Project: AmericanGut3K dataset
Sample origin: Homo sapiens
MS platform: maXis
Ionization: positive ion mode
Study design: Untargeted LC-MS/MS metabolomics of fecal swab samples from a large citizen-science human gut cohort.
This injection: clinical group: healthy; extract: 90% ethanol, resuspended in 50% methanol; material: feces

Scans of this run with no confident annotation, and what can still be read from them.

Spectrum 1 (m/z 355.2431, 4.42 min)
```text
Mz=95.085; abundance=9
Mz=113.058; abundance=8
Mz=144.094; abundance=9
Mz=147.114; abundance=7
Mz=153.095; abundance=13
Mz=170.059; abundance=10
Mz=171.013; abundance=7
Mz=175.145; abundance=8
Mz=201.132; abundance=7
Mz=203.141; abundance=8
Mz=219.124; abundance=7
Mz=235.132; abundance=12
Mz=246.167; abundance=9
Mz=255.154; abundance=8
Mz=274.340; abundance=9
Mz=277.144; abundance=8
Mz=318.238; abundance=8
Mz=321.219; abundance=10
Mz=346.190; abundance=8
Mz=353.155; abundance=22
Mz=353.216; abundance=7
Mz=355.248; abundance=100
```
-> Small ions: 95.085 C7H11+. Formula: undetermined. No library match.

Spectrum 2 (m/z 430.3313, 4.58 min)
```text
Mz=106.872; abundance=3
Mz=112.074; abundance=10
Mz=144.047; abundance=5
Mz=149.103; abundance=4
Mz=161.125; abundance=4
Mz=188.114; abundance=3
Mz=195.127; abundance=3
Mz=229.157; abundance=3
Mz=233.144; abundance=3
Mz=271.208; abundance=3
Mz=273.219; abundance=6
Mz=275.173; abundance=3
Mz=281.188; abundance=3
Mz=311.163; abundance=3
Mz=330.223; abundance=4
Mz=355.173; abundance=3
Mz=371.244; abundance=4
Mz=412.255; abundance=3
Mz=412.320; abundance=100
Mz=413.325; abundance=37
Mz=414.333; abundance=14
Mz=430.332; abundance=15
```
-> The ion is C27H44NO3+. A better scan would help confirm this. Estimated probability 0.93.
Peak formulas, by exact mass: 430.332: C27H44NO3+ precursor | 412.320: C27H42NO2+ (loss of H2O)

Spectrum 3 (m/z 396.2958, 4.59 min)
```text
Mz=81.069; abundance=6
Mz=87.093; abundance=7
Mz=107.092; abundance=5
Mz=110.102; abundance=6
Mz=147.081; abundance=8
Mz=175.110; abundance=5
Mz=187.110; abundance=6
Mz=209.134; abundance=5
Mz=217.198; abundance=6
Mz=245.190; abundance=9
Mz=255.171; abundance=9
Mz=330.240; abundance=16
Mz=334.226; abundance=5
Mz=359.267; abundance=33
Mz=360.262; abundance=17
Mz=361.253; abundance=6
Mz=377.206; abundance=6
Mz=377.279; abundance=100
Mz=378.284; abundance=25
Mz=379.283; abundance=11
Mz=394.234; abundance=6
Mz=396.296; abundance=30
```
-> Small ions: 81.069 C6H9+. Formula: undetermined. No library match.

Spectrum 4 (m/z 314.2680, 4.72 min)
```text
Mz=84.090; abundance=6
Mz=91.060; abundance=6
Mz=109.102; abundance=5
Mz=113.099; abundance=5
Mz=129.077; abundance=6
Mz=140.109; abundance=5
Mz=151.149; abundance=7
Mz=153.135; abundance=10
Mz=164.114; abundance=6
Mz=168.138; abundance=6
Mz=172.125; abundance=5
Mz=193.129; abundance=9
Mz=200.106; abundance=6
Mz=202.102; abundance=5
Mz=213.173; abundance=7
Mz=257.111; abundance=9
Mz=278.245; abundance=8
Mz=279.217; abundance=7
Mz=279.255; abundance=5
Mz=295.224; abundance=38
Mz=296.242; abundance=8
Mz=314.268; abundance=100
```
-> Best ion formula, uncertain: C18H36NO3+. A better scan would help confirm this.

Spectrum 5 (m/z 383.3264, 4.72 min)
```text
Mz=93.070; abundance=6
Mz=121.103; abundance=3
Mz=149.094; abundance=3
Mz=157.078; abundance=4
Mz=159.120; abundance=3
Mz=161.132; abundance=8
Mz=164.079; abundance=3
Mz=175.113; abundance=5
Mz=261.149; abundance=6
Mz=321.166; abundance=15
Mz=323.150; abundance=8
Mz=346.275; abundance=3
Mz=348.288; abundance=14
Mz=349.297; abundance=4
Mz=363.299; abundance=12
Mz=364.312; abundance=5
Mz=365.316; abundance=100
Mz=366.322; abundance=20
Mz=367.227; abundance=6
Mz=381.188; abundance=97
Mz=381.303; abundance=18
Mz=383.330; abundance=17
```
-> The ion is C22H43N2O3+. A better scan would help confirm this.

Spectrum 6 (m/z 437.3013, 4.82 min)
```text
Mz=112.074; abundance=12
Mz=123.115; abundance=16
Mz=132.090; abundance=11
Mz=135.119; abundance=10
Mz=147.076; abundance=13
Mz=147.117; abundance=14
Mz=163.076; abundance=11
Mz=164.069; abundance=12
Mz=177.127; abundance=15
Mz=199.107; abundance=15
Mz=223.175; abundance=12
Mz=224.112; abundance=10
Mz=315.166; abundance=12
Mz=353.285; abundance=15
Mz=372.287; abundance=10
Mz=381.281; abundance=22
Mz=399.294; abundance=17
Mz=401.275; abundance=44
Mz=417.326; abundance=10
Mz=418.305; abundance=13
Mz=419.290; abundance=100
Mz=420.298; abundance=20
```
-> Best ion formula, uncertain: C24H41N2O5+. Estimated probability 0.63.
Peak formulas, by exact mass: 420.298: C24H40N2O4+• | 419.290: C24H39N2O4+ (loss of H2O) | 199.107: C9H15N2O3+ | 177.127: C12H17O+ | 163.076: C10H11O2+ | 147.117: C11H15+ | 147.076: C5H11N2O3+ | 112.074: C6H10NO+

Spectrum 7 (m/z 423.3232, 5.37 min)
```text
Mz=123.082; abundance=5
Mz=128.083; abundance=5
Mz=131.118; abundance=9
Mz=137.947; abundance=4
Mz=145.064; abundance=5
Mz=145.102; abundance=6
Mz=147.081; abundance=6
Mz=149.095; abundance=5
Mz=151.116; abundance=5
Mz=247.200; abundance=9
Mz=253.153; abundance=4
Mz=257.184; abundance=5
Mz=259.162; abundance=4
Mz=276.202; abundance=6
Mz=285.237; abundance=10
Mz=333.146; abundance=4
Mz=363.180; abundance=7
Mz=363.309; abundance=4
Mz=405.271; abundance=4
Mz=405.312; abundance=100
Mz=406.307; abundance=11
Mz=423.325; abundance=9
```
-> Best ion formula, uncertain: C27H44NaO2+. Another ion of the same compound would help confirm this. Estimated probability 0.86.
Peak formulas, by exact mass: 423.325: C27H44NaO2+ precursor | 405.312: C27H42NaO+ (loss of H2O) | 149.095: C10H13O+ | 147.081: C10H11O+ | 145.064: C10H9O+

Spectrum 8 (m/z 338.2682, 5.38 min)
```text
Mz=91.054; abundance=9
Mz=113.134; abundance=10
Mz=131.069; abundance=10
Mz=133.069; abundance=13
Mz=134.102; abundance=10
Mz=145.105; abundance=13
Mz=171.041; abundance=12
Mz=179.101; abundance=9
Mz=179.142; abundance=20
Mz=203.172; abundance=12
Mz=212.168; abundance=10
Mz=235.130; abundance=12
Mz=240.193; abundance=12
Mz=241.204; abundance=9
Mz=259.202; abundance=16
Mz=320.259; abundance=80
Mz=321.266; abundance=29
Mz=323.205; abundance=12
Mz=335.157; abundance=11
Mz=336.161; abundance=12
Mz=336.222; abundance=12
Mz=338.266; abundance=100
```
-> The ion is C20H36NO3+.

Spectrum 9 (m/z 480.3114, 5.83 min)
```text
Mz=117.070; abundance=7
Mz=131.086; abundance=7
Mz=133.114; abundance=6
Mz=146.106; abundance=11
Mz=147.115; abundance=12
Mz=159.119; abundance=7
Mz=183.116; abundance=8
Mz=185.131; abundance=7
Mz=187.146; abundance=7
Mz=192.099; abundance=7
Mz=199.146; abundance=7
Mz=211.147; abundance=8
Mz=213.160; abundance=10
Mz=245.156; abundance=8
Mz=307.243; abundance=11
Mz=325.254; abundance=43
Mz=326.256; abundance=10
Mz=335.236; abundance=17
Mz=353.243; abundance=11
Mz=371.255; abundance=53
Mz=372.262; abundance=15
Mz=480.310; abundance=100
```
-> Best ion formula, uncertain: C23H47NO7P+. A better scan would help confirm this. Estimated probability 0.56.
Peak formulas, by exact mass: 371.255: C17H40O6P+ | 353.243: C17H38O5P+ | 211.147: C16H19+ | 185.131: C14H17+ | 183.116: C14H15+ | 117.070: C9H9+

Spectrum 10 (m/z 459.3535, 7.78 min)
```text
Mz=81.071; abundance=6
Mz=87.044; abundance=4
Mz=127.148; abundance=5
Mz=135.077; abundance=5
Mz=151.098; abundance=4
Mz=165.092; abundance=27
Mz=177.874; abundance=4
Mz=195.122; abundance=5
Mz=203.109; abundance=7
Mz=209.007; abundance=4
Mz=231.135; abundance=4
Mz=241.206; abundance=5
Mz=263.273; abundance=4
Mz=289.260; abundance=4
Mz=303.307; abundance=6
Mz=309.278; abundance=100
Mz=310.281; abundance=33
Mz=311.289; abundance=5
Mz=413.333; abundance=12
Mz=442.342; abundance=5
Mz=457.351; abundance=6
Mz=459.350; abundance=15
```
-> Small ions: 165.092 C10H13O2+, 81.071 C6H9+. Formula: undetermined. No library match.

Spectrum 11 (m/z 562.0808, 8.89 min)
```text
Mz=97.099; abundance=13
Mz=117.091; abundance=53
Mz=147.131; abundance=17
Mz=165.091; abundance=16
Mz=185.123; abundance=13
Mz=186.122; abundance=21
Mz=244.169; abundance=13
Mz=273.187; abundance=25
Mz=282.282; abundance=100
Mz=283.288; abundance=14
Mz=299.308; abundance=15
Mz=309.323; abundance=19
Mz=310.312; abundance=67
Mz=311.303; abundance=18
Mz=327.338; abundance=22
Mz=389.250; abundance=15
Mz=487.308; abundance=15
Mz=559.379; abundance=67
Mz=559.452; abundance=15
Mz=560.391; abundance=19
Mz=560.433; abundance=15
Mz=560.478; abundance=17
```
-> Small ions: 117.091 C6H13O2+. Formula: undetermined. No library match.

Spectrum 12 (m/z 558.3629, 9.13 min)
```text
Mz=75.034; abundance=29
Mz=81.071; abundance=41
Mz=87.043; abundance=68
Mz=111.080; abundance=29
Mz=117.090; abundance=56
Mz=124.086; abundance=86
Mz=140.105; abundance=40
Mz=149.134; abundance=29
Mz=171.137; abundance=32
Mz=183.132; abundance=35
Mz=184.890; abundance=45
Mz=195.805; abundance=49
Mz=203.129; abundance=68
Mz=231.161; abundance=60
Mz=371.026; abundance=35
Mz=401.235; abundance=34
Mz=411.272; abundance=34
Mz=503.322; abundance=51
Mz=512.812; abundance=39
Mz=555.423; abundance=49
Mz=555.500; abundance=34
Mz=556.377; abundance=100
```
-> Small ions: 124.086 C6H10N3+, 111.080 C7H11O+. Formula: undetermined. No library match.
